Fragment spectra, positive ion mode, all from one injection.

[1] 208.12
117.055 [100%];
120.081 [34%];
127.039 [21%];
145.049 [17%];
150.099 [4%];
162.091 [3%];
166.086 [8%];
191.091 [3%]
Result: Fragments with one fitting formula: 117.055 C5H9O3+. It comes off at 2.0 min.

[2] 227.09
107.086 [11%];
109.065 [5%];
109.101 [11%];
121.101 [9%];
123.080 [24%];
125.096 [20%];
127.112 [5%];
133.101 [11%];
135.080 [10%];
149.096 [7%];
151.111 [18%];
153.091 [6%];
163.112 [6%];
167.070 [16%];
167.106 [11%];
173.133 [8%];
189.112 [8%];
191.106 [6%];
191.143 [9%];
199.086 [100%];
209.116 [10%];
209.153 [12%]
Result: Fragments with one fitting formula: 127.112 C8H15O+, 125.096 C8H13O+, 123.080 C8H11O+, 121.101 C9H13+, 109.101 C8H13+, 109.065 C7H9O+, 107.086 C8H11+. It comes off at 2.1 min.

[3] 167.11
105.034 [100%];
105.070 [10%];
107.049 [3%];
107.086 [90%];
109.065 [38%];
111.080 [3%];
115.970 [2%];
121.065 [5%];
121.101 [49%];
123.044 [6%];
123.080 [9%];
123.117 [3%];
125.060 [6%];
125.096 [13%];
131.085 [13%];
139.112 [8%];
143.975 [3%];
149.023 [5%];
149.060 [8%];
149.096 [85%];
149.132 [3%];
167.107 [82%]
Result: No annotation. It comes off at 2.1 min.

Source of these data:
The study covers: Homo sapiens, Felis catus
Instrument: qExactive
Preparation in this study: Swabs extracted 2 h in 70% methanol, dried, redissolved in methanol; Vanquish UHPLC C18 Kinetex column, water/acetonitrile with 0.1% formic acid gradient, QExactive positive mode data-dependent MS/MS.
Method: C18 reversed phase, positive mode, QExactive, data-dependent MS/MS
Extract: 70% methanol swab extract
Data set: Fermentation Festival Samples GNPS
Tags: Fermentation
